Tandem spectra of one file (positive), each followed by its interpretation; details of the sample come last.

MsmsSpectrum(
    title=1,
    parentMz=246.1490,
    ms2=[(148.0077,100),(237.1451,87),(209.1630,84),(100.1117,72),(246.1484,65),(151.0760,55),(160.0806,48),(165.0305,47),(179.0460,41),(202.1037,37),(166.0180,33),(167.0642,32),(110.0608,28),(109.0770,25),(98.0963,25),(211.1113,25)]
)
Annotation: Tentative composition C15H20NO2+. A better scan would help confirm this. Much of the strong signal is not assigned to this ion. Observed at 2.0 min.

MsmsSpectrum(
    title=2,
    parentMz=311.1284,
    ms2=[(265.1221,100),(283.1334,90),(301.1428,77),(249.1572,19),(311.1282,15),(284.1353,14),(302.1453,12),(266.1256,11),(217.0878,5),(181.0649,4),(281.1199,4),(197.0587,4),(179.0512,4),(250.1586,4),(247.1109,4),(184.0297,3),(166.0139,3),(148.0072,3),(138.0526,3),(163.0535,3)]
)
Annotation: Tentative composition C19H19O4+. Observed at 2.0 min.
Peak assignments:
181.0649 C13H9O+ loss of C6H10O3
197.0587 C13H9O2+ loss of C6H10O2
265.1221 C18H17O2+ loss of CH2O2
283.1334 C18H19O3+ loss of CO
311.1282 precursor

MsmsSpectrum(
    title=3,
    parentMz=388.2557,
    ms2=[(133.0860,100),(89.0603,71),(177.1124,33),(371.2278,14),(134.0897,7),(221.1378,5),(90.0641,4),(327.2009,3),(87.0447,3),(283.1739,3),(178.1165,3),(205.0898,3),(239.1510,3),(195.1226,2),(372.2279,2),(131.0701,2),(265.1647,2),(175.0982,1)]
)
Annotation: [M+NH4]+ of C16H34O9, probably Octaethylene glycol, OCCOCCOCCOCCOCCOCCOCCOCCO. Observed at 3.0 min.
Structure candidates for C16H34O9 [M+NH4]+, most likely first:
Octaethylene glycol, OCCOCCOCCOCCOCCOCCOCCOCCO 89%
other 11%
Peak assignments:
89.0603 C4H9O2+ (piece *CCOCCO)
133.0860 C6H13O3+ (piece *CCOCCOCCO)
177.1124 C8H17O4+ (piece *CCOCCOCCOCCO)
371.2278 C16H35O9+ loss of NH3

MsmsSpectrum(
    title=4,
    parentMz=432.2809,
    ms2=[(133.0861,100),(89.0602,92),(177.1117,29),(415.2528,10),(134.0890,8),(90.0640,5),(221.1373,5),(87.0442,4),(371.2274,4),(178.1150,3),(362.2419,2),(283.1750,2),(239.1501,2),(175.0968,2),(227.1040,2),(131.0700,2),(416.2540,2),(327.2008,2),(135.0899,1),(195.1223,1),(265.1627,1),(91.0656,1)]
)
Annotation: [M+NH4]+ of C18H38O10, probably Nonaethylene glycol, OCCOCCOCCOCCOCCOCCOCCOCCOCCO. Observed at 3.2 min.
Structure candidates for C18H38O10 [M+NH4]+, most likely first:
Nonaethylene glycol, OCCOCCOCCOCCOCCOCCOCCOCCOCCO 88%
other 12%
Peak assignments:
87.0442 C4H7O2+
89.0602 C4H9O2+ (piece *CCOCCO)
133.0861 C6H13O3+ (piece *CCOCCOCCO)
177.1117 C8H17O4+ (piece *CCOCCOCCOCCO)
221.1373 C10H21O5+ (piece *CCOCCOCCOCCOCCO)
415.2528 C18H39O10+ loss of NH3

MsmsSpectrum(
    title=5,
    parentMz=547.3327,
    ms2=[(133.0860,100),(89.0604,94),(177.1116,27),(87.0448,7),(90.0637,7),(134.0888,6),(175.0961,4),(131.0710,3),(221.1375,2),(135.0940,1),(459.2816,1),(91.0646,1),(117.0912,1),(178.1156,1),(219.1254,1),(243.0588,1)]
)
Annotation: [M+H]+ of C24H50O13, probably dodecaethylene glycol, OCCOCCOCCOCCOCCOCCOCCOCCOCCOCCOCCOCCO. Class: Organooxygen compounds. Observed at 3.5 min.
Structure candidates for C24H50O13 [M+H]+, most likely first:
dodecaethylene glycol, OCCOCCOCCOCCOCCOCCOCCOCCOCCOCCOCCOCCO 83%
other 17%
Peak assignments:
87.0448 C4H7O2+
89.0604 C4H9O2+ (piece *CCOCCO)
133.0860 C6H13O3+ (piece *CCOCCOCCO)
177.1116 C8H17O4+ (piece *CCOCCOCCOCCO)

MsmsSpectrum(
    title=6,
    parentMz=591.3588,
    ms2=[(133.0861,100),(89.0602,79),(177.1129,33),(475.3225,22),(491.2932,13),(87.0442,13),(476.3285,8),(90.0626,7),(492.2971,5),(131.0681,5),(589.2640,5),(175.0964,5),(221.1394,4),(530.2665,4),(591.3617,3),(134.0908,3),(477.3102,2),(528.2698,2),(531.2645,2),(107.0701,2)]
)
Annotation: Tentative composition C26H55O14+. This ion alone may not settle the call. Observed at 3.6 min.
Peak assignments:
87.0442 C4H7O2+
89.0602 C4H9O2+
133.0861 C6H13O3+
175.0964 C8H15O4+
177.1129 C8H17O4+
591.3617 precursor

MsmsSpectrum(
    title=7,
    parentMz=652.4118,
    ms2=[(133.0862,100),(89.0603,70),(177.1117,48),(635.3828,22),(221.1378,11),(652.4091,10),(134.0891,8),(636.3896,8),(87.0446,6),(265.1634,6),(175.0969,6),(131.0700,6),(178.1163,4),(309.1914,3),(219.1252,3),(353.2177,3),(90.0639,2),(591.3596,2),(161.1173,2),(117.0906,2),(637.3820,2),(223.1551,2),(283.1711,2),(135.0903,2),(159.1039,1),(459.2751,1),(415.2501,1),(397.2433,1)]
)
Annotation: [M+NH4]+ of C28H58O15, probably HO-PEG14-OH, OCCOCCOCCOCCOCCOCCOCCOCCOCCOCCOCCOCCOCCOCCO. Class: Organooxygen compounds. Observed at 3.6 min.
Structure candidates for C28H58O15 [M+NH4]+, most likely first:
HO-PEG14-OH, OCCOCCOCCOCCOCCOCCOCCOCCOCCOCCOCCOCCOCCOCCO 86%
other 14%
Peak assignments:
87.0446 C4H7O2+
89.0603 C4H9O2+ (piece *CCOCCO)
131.0700 C6H11O3+
133.0862 C6H13O3+ (piece *CCOCCOCCO)
175.0969 C8H15O4+
177.1117 C8H17O4+ (piece *CCOCCOCCOCCO)
221.1378 C10H21O5+ (piece *CCOCCOCCOCCOCCO)
265.1634 C12H25O6+ (piece *CCOCCOCCOCCOCCOCCO)
635.3828 C28H59O15+ loss of NH3
652.4091 precursor

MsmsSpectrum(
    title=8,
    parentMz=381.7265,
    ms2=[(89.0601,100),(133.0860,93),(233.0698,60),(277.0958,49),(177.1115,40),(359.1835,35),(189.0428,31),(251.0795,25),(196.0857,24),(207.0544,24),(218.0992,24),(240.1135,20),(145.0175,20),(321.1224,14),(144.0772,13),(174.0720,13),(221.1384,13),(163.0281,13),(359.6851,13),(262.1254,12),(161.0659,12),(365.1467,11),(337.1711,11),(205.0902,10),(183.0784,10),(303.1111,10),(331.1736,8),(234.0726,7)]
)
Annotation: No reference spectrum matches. No formula scored well. By mass alone: 133.0860 C6H13O3+, 89.0601 C4H9O2+. Observed at 3.7 min.

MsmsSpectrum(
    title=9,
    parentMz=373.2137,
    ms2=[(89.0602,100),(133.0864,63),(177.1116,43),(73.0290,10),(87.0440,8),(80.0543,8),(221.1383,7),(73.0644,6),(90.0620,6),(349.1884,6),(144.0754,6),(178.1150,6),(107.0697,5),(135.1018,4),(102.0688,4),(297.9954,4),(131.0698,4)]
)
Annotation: Probably not a sample metabolite as such: magnesium adduct ion, MgC17H35NO4S+. Observed at 3.8 min.

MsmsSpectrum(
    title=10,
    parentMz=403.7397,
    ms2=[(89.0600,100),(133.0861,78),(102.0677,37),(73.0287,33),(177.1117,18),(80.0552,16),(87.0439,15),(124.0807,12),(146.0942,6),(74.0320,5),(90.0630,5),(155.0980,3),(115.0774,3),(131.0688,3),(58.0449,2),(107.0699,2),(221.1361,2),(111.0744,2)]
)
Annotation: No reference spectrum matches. No formula scored well. By mass alone: 133.0861 C6H13O3+, 89.0600 C4H9O2+, 87.0439 C4H7O2+, 73.0287 C3H5O2+. Observed at 3.8 min.

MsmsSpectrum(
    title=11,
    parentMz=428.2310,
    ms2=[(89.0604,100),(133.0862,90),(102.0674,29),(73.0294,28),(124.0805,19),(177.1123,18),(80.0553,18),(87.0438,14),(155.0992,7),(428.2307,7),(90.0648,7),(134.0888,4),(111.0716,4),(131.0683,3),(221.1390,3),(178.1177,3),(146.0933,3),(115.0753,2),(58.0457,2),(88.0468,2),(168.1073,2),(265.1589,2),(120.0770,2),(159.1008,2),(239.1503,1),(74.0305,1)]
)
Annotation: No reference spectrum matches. No formula scored well. By mass alone: 133.0862 C6H13O3+, 87.0438 C4H7O2+. Observed at 3.9 min.

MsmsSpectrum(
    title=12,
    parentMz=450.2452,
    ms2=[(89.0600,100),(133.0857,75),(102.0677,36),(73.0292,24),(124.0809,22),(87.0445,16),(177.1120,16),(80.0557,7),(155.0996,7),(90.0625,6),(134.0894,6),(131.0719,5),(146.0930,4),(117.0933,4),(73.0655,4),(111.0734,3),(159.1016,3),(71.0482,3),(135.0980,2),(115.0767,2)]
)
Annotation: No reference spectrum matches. No formula scored well. By mass alone: 133.0857 C6H13O3+, 89.0600 C4H9O2+, 87.0445 C4H7O2+. Observed at 4.0 min.

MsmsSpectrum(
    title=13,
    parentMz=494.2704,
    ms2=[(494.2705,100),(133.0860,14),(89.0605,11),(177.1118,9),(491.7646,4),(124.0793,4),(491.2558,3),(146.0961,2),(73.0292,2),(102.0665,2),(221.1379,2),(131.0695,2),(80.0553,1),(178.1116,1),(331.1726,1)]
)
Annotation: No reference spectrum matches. No formula scored well. By mass alone: 146.0961 C10H12N+, 133.0860 C6H13O3+. Observed at 4.0 min.

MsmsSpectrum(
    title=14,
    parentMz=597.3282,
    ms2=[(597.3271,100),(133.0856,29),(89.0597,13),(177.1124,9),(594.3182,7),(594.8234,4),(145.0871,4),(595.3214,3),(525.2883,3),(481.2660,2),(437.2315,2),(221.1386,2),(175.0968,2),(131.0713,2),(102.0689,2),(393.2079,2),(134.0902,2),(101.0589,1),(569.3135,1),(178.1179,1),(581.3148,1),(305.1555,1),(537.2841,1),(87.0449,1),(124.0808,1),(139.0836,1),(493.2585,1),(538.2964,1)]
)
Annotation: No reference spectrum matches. No formula scored well. By mass alone: 133.0856 C6H13O3+, 89.0597 C4H9O2+. Observed at 4.1 min.

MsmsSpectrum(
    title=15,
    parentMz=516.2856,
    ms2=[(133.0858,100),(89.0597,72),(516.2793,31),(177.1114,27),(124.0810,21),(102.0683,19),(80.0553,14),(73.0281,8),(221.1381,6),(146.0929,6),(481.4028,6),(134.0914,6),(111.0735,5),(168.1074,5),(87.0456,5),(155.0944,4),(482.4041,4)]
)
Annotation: [M+NH4]+ of C22H42O10S; a weak lead is CCCCCCCCCCCCOCCOCCOCCOC(=O)CC(C(=O)O)S(=O)(=O)O or something close to it. A better scan would help confirm this. Observed at 4.1 min.
Structure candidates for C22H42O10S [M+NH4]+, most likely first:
CCCCCCCCCCCCOCCOCCOCCOC(=O)CC(C(=O)O)S(=O)(=O)O 51%
other 49%
Peak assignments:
73.0281 C3H5O2+
89.0597 C4H9O2+
133.0858 C6H13O3+
177.1114 C8H17O4+
221.1381 C10H21O5+
516.2793 precursor

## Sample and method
Source given for the study: Marine Sediment
MS platform: impact
Method: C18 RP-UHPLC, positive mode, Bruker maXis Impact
Extract: 50% methanol
Material: marine reef sediment
Project: SEED Sediment Samples Dec 2018
MassIVE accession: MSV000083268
